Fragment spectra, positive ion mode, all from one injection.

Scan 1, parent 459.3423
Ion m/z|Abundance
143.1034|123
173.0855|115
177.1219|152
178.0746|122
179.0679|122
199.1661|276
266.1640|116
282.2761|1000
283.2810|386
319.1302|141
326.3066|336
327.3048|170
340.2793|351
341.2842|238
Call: Tentative composition C24H47N2O6+. It comes off at 5.7 min.

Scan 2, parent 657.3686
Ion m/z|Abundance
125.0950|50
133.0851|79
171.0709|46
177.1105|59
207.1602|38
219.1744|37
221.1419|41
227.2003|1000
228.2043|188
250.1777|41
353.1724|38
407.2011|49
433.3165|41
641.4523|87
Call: Tentative composition C32H59NaO10P+. Another ion of the same compound would help confirm this. (p = 0.66). It comes off at 6.3 min.
Peaks: 125.0950 C8H13O+ | 133.0851 C6H13O3+ | 177.1105 C8H17O4+ | 227.2003 C14H27O2+

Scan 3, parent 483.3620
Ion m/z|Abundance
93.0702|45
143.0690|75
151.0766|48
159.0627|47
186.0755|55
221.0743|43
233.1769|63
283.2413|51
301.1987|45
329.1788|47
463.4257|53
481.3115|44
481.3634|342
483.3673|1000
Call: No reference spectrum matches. Formula: undetermined. By mass alone: 93.0702 C7H9+. It comes off at 8.3 min.

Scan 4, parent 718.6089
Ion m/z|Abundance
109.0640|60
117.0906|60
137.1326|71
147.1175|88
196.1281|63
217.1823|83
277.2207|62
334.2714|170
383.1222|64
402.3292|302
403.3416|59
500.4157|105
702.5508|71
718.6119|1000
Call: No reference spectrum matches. Formula: undetermined. By mass alone: 147.1175 C11H15+, 137.1326 C10H17+. It comes off at 9.8 min.

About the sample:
Organism: Homo sapiens
Instrument: maXis
Preparation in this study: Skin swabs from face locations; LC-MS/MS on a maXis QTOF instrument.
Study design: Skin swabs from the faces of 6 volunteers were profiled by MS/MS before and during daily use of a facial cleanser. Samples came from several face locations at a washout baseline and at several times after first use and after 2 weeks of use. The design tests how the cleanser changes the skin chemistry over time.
Material: facial skin swab
Treatment: Colgate facial cleanser
Time: day 1, 8 hours after first use
Project: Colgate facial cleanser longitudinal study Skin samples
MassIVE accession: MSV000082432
